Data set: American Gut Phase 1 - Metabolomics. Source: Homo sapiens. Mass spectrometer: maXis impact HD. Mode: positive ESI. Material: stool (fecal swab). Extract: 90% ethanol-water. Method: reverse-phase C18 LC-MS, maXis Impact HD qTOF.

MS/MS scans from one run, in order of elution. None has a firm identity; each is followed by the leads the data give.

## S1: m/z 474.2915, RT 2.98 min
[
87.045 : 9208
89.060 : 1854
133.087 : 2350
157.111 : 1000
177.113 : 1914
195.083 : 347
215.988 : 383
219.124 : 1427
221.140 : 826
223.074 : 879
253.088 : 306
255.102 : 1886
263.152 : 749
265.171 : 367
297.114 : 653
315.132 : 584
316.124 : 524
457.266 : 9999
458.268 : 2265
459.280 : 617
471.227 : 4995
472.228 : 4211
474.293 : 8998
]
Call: Likely formula C20H40O11 ([M+NH4]+, ion C20H44NO11+). Class: Organooxygen compounds. A better scan would help confirm this.
Peaks: 87.045: C4H7O2+ | 89.060: C4H9O2+ | 219.124: C13H17NO2+• | 223.074: C15H11O2+ | 255.102: C16H15O3+ | 316.124: C10H22NO10+ | 457.266: C20H41O11+ | 474.293: C20H44NO11+ (precursor)
Chance of each structure for C20H40O11 [M+NH4]+: CC(=O)OCCOCCOCCOCCOCCOCCOCCOCCOCCO (in silico): 0.18 | other: 0.82

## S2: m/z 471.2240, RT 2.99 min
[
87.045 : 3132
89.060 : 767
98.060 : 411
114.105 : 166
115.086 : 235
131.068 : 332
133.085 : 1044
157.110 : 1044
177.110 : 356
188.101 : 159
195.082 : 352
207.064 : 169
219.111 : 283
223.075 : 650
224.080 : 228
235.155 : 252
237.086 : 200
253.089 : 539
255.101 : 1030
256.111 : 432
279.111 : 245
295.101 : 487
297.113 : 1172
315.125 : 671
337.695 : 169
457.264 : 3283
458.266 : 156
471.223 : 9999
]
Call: Fragments with one fitting formula: 115.086 C5H11N2O+, 98.060 C5H8NO+, 89.060 C4H9O2+, 87.045 C4H7O2+. Often a marker: 89.060 (polyethylene glycol unit); isomers are possible. No confident formula. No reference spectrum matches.

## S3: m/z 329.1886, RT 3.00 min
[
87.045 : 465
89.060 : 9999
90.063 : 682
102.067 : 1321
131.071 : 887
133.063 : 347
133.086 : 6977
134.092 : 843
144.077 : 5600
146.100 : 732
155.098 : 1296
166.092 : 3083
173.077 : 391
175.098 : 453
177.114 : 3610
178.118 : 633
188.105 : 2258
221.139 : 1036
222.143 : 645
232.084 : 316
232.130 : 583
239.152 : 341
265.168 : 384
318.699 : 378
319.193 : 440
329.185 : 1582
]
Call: Fragments with one fitting formula: 89.060 C4H9O2+. Often a marker: 89.060 (polyethylene glycol unit); isomers are possible. No confident formula. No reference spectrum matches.
